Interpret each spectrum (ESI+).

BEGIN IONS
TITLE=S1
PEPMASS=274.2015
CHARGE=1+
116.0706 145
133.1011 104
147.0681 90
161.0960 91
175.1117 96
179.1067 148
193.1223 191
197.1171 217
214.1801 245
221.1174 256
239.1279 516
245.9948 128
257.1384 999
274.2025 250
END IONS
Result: C14H28NO4+; most likely C14H27NO4 as [M+H]+. No structure assigned. RT 5.2 min.

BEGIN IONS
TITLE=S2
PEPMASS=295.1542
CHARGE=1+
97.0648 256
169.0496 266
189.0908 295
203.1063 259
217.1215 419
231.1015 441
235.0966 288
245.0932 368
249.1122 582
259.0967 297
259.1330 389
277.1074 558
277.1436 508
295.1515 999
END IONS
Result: Mass differences fit H2O to 277.1436, 2 H2O to 259.1330, C2H6O to 249.1122. Small ions: 169.0496 C8H9O4+, 97.0648 C6H9O+. RT 5.2 min.

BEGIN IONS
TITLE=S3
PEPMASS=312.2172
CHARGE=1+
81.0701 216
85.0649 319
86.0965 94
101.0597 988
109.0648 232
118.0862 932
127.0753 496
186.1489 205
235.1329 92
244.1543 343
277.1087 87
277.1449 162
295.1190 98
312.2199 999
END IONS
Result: Ranked ion formulas (unconfirmed): C17H30NO4+ (score 0.72, explains 80%). If C17H30NO4+: main product ions: 244.1543 C12H22NO4+, 235.1329 C14H19O3+, 186.1489 C10H20NO2+, 127.0753 C7H11O2+, 118.0862 C5H12NO2+, 109.0648 C7H9O+, 101.0597 C5H9O2+, 86.0965 C5H12N+, 85.0649 C5H9O+, 81.0701 C6H9+. Mass differences fit C5H8 to 244.1543. RT 5.2 min.

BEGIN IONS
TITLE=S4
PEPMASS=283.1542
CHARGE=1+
83.0493 140 C5H7O+
95.0491 172 C6H7O+
95.0855 134 C7H11+
99.0440 999 C5H7O2+
109.0648 165 C7H9O+
123.0803 149
125.0597 180 C7H9O2+
165.0909 234 C10H13O2+
183.1015 211 C10H15O3+
208.1457 247 C13H20O2+•
238.0975 593
247.1327 184 C15H19O3+ (2 H2O lost)
265.1430 192 C15H21O4+ (H2O lost)
283.1526 571 C15H23O5+ (precursor)
END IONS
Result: C15H23O5+; most likely C15H22O5 as [M+H]+. No structure assigned. Estimated probability 0.77. RT 5.4 min.
Structure candidates for C15H22O5 [M+H]+, most likely first: 6% artemisinin, CC1CCC2C(C)C(=O)OC3OC4(C)CCC1C32OO4 | 5% Mitibetaimol E, CC1(C)C=CC(=O)C2(C)OC2C(O)CC2(C)OC2C1O | 5% CC(C=CC1(O)C2(C)COC1(C)CC(O)C2)=CC(=O)O | 84% something else

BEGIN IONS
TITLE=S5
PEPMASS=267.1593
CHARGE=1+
99.0440 22
149.0960 21
151.0753 23 C9H11O2+
161.0960 17
167.1066 21
189.1272 19
194.1300 23
195.1376 23 C12H19O2+ (C3H4O2 lost)
207.1377 43 C13H19O2+ (C2H4O2 lost)
209.1171 58 C12H17O3+ (C3H6O lost)
221.1534 125 C14H21O2+ (CH2O2 lost)
231.1377 20
249.1485 556 C15H21O3+ (H2O lost)
267.1589 999 C15H23O4+ (precursor)
END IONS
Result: Tentatively CC1=COC2OC3(C)CCC4C(C)CCC1C24OO3 (C15H22O4, [M+H]+). Estimated probability 0.63. RT 5.4 min.
Structure candidates for C15H22O4 [M+H]+, most likely first: 63% CC1=COC2OC3(C)CCC4C(C)CCC1C24OO3 | 5% Deoxyartemisinin, CC1CCC2C(C)C(=O)OC3OC4(C)CCC1C32O4 | 32% something else

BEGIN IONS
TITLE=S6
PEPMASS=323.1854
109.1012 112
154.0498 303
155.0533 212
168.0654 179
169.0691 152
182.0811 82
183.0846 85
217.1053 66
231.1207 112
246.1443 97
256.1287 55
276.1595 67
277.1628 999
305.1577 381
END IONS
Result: Ion formula probably C18H27O5+. A better scan would help confirm this. Some main peaks are unassigned, so the spectrum may be mixed. RT 5.4 min.

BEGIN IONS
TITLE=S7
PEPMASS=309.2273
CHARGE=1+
85.0649 309 C5H9O+
95.0492 59 C6H7O+
95.0855 60 C7H11+
99.0441 71 C5H7O2+
99.0805 62 C6H11O+
107.0855 65 C8H11+
117.0910 999 C6H13O2+
151.0753 59 C9H11O2+
175.1329 161 C9H19O3+
193.0856 80
203.1064 59
249.0329 452
267.0171 88
277.0282 76
END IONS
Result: [M+H]+ of C15H32O6; a weak lead is PPG (5), CC(O)COC(C)COC(C)COC(C)COC(C)CO or something close to it. Estimated probability 0.52. RT 5.4 min.

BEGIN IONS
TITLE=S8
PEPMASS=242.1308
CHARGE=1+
131.0729 89
141.0278 30
151.0306 27
164.1060 58 C10H14NO+ (C3H7Cl lost)
165.0910 30
168.0390 206
168.0573 999 C9H11ClN+ (C4H10O lost)
169.0226 108
179.1062 30
186.0492 467
186.0677 355 C9H13ClNO+ (C4H8 lost)
210.1120 44
225.1118 35
242.1303 166 C13H21ClNO+ (precursor)
END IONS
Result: Tentatively threo-Dihydrobupropion, CC(NC(C)(C)C)C(O)c1cccc(Cl)c1 (C13H20ClNO, [M+H]+). Estimated probability 0.67. RT 5.5 min.
Structure candidates for C13H20ClNO [M+H]+, most likely first: 67% threo-Dihydrobupropion, CC(NC(C)(C)C)C(O)c1cccc(Cl)c1 | 33% something else

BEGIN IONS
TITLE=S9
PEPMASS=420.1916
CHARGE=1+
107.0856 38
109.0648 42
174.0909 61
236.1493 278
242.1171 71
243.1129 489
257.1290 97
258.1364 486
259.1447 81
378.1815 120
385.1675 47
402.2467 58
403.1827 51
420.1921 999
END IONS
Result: Mass differences fit C2H2O to 378.1815. Small ions: 109.0648 C7H9O+, 107.0856 C8H11+. RT 5.5 min.

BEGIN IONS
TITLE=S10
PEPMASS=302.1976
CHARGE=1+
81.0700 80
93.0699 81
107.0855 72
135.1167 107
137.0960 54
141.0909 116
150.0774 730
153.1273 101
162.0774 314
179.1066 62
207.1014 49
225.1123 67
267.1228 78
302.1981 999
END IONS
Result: Small ions: 162.0774 C7H8N5+, 153.1273 C10H17O+, 150.0774 C6H8N5+, 141.0909 C8H13O2+, 137.0960 C9H13O+, 135.1167 C10H15+, 107.0855 C8H11+, 93.0699 C7H9+, 81.0700 C6H9+. RT 5.5 min.

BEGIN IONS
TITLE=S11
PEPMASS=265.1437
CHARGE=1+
107.0855 265 C8H11+
119.0854 275 C9H11+
145.1012 321
159.1169 392 C12H15+
187.1115 403 C13H15O+ (C2H6O3 lost)
201.1272 409 C14H17O+ (CH2O2 + H2O lost)
205.0430 809
205.1219 424 C13H17O2+ (C2H4O2 lost)
219.1012 356 C13H15O3+ (C2H6O lost)
219.1373 345 C14H19O2+ (CH2O2 lost)
229.1220 346 C15H17O2+ (2 H2O lost)
247.0544 462
247.1329 666 C15H19O3+ (H2O lost)
265.1435 999 C15H21O4+ (precursor)
END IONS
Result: The ion is C15H21O4+. Estimated probability 1.00. RT 5.7 min.

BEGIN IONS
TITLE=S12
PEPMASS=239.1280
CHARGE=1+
105.0699 594 C8H9+
107.0855 661 C8H11+
119.0855 774 C9H11+
123.0804 522
133.1011 759
161.0961 898 C11H13O+ (C2H6O3 lost)
165.0910 851 C10H13O2+ (C3H6O2 lost)
175.1117 565 C12H15O+ (CH2O2 + H2O lost)
179.1066 794 C11H15O2+ (C2H4O2 lost)
193.1221 565 C12H17O2+ (CH2O2 lost)
203.1065 703 C13H15O2+ (2 H2O lost)
207.1015 999 C12H15O3+ (CH4O lost)
221.1169 794 C13H17O3+ (H2O lost)
239.1274 679 C13H19O4+ (precursor)
END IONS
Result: C13H19O4+; most likely C13H18O4 as [M+H]+. No structure assigned. Estimated probability 0.84. RT 5.8 min.

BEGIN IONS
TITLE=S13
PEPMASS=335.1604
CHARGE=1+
189.0905 42 C12H13O2+
229.1344 97 C14H17N2O+
257.1285 999 C15H17N2O2+ (C2H6O3 lost)
259.1442 56 C15H19N2O2+ (C2H4O3 lost)
285.1233 143 C16H17N2O3+ (CH6O2 lost)
303.1340 500 C16H19N2O4+ (CH4O lost)
END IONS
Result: C17H23N2O5+; most likely C17H22N2O5 as [M+H]+. No structure assigned. Estimated probability 0.85. RT 5.8 min.

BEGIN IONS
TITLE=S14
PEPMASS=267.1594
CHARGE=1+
95.0492 288 C6H7O+
99.0440 252 C5H7O2+
107.0855 330 C8H11+
109.1012 260 C8H13+
119.0855 305 C9H11+
161.0961 317 C11H13O+
175.1118 264 C12H15O+ (C3H8O3 lost)
189.1273 390 C13H17O+ (C2H6O3 lost)
221.1173 290 C13H17O3+ (C2H6O lost)
231.1380 301 C15H19O2+ (2 H2O lost)
235.1325 317 C14H19O3+ (CH4O lost)
249.1120 999
249.1485 531 C15H21O3+ (H2O lost)
267.1587 407 C15H23O4+ (precursor)
END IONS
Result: The ion is C15H23O4+. Estimated probability 1.00. RT 6.0 min.

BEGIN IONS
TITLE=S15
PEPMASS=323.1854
95.0490 256 C6H7O+
99.0440 281 C5H7O2+
107.0855 285 C8H11+
109.0647 381 C7H9O+
109.1011 291 C8H13+
121.1010 254
123.0803 274
137.0596 326 C8H9O2+
151.0753 339 C9H11O2+
250.1563 283 C15H22O3+•
291.1602 442
305.1744 272 C18H25O4+ (H2O lost)
305.2312 280
323.1809 999
END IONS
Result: The ion is C18H27O5+. Estimated probability 0.99. RT 6.1 min.

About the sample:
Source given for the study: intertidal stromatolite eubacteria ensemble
Mass spectrometer: Q Exactive
Run details: method: C18 reverse phase, positive ESI, Q Exactive; setting: stromatolite barrage pool; site: S7; material: pool water (dissolved organic matter)
Study: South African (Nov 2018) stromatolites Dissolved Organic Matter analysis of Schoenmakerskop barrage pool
